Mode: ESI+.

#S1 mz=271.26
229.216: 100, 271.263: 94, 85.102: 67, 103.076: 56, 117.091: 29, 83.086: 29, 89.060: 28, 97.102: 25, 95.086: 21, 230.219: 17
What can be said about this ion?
No confident formula. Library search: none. Eluted at 467 s.

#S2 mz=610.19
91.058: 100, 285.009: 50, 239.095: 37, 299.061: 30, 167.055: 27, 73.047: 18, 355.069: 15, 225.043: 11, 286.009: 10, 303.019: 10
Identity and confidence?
Reads as siloxane background ion. Eluted at 467 s.

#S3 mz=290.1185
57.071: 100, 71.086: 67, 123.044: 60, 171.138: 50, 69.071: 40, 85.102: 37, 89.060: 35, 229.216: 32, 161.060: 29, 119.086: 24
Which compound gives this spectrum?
By mass alone: 123.044 C7H7O2+, 119.086 C9H11+, 89.060 C4H9O2+, 85.102 C6H13+, 71.086 C5H11+, 69.071 C5H9+, 57.071 C4H9+. No confident formula. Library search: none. Eluted at 468 s.

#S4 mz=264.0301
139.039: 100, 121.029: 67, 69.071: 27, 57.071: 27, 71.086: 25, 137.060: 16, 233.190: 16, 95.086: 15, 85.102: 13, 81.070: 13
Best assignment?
By mass alone: 57.071 C4H9+. No confident formula. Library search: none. Eluted at 468 s.

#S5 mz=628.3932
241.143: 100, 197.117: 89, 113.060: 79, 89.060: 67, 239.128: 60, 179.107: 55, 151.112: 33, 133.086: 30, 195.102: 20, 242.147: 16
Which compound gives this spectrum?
By mass alone: 133.086 C6H13O3+, 113.060 C6H9O2+, 89.060 C4H9O2+. No confident formula. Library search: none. Eluted at 469 s.

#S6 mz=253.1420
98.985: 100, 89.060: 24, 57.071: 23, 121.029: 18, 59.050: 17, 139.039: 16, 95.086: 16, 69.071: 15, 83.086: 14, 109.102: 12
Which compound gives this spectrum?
By mass alone: 109.102 C8H13+, 95.086 C7H11+, 89.060 C4H9O2+, 83.086 C6H11+, 69.071 C5H9+, 59.050 C3H7O+, 57.071 C4H9+. No confident formula. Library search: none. Eluted at 470 s.

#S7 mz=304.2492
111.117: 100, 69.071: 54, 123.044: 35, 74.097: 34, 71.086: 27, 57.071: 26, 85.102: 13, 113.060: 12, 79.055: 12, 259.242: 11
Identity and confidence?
By mass alone: 111.117 C8H15+, 85.102 C6H13+, 79.055 C6H7+, 74.097 C4H12N+, 71.086 C5H11+, 69.071 C5H9+. No confident formula. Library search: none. Eluted at 471 s.

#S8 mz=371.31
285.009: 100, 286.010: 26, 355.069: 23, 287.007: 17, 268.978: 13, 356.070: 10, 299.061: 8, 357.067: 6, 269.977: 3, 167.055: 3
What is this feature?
Reads as siloxane background ion. Eluted at 472 s.

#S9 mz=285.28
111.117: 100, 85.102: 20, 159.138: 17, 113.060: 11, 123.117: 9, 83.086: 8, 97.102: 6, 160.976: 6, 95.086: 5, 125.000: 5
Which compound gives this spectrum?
By mass alone: 111.117 C8H15+, 97.102 C7H13+, 85.102 C6H13+, 83.086 C6H11+. No confident formula. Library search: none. Eluted at 472 s.

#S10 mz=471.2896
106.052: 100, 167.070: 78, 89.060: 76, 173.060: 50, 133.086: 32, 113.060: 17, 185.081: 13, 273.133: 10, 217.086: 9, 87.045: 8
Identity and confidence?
By mass alone: 133.086 C6H13O3+, 113.060 C6H9O2+, 89.060 C4H9O2+, 87.045 C4H7O2+. No confident formula. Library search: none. Eluted at 473 s.

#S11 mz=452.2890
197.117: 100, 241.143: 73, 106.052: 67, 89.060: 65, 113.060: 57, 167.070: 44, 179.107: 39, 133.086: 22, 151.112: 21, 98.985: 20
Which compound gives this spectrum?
By mass alone: 133.086 C6H13O3+, 113.060 C6H9O2+, 89.060 C4H9O2+. No confident formula. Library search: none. Eluted at 473 s.

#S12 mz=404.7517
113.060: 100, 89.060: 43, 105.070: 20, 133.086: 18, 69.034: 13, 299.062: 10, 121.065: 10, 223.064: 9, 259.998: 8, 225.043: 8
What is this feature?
By mass alone: 133.086 C6H13O3+, 121.065 C8H9O+, 113.060 C6H9O2+, 105.070 C8H9+, 89.060 C4H9O2+, 69.034 C4H5O+. No confident formula. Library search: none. Eluted at 474 s.

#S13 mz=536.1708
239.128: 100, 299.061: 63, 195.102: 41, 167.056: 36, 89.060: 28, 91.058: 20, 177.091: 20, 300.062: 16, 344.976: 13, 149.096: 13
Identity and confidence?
Reads as siloxane background ion. A better scan would help confirm this. Eluted at 476 s.

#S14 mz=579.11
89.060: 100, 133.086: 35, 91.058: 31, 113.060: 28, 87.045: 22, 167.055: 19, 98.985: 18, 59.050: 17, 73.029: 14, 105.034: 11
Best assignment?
By mass alone: 113.060 C6H9O2+, 89.060 C4H9O2+, 87.045 C4H7O2+, 73.029 C3H5O2+, 59.050 C3H7O+. No confident formula. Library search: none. Eluted at 476 s.

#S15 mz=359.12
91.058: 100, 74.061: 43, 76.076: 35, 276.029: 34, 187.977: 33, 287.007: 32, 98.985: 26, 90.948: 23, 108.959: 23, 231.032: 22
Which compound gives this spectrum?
By mass alone: 76.076 C3H10NO+, 74.061 C3H8NO+. No confident formula. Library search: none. Eluted at 476 s.

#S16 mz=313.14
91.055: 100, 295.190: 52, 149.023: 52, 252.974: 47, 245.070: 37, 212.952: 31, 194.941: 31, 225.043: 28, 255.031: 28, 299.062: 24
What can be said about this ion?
By mass alone: 91.055 C7H7+. No confident formula. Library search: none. Eluted at 478 s.

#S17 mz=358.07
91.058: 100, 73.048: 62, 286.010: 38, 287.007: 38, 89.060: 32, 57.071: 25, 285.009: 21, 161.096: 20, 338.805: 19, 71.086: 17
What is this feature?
By mass alone: 89.060 C4H9O2+, 71.086 C5H11+, 57.071 C4H9+. No confident formula. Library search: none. Eluted at 478 s.

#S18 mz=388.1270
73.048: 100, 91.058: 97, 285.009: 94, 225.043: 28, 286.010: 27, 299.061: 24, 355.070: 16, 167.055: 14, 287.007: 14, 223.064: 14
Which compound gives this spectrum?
Reads as siloxane background ion. Eluted at 479 s.

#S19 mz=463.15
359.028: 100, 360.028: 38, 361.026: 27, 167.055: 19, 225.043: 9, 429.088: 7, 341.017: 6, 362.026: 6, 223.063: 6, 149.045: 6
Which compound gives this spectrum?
Reads as siloxane background ion. Eluted at 479 s.

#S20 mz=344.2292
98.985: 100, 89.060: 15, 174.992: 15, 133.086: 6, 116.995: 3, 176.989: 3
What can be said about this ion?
By mass alone: 133.086 C6H13O3+, 89.060 C4H9O2+. No confident formula. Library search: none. Eluted at 480 s.

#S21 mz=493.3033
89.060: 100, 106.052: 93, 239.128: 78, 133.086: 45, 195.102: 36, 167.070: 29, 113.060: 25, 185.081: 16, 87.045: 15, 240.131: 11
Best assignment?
By mass alone: 133.086 C6H13O3+, 113.060 C6H9O2+, 89.060 C4H9O2+, 87.045 C4H7O2+. No confident formula. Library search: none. Eluted at 481 s.

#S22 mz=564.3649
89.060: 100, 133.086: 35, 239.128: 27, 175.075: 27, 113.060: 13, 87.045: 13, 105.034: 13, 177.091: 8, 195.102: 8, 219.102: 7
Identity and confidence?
By mass alone: 113.060 C6H9O2+, 89.060 C4H9O2+, 87.045 C4H7O2+. No confident formula. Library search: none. Eluted at 481 s.

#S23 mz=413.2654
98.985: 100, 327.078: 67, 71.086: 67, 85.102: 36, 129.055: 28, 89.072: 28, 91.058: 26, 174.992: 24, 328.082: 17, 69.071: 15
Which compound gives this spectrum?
By mass alone: 89.072 C3H9N2O+, 85.102 C6H13+, 71.086 C5H11+, 69.071 C5H9+. No confident formula. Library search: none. Eluted at 482 s.

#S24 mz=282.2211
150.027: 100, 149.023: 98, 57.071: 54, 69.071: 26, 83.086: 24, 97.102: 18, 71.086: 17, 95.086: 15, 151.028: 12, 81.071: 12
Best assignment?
By mass alone: 97.102 C7H13+, 95.086 C7H11+, 83.086 C6H11+, 81.071 C6H9+, 71.086 C5H11+, 69.071 C5H9+, 57.071 C4H9+. No confident formula. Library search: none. Eluted at 483 s.

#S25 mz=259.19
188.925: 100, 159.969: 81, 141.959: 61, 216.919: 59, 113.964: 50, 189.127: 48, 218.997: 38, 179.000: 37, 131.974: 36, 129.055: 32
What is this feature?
By mass alone: 129.055 C6H9O3+. No confident formula. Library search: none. Eluted at 483 s.

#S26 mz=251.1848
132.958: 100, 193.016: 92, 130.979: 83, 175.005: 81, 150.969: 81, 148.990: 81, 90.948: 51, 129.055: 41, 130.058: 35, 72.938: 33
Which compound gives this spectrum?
No confident formula. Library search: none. Eluted at 483 s.

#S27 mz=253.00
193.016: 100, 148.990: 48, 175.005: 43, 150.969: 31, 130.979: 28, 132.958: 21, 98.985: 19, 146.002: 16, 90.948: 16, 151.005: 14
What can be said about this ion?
Likely iron adduct ion: FeC7H12NO4Na+. Eluted at 483 s.

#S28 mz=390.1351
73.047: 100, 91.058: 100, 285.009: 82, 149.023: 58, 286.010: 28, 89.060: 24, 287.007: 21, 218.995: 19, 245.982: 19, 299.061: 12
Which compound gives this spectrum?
By mass alone: 89.060 C4H9O2+. No confident formula. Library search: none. Eluted at 484 s.

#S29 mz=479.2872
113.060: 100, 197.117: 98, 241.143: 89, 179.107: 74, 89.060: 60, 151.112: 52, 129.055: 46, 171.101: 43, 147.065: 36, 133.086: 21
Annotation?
By mass alone: 129.055 C6H9O3+, 113.060 C6H9O2+, 89.060 C4H9O2+. No confident formula. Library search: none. Eluted at 484 s.

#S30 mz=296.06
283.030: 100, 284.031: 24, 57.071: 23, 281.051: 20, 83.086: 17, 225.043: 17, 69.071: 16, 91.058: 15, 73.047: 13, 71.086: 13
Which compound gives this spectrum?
By mass alone: 83.086 C6H11+, 71.086 C5H11+, 69.071 C5H9+, 57.071 C4H9+. No confident formula. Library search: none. Eluted at 485 s.

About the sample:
Organism: Theonella swinhoei
MS platform: Q Exactive
Preparation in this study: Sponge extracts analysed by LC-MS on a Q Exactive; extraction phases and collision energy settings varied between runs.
Data set: Theonella swinhoei (white chemotype)
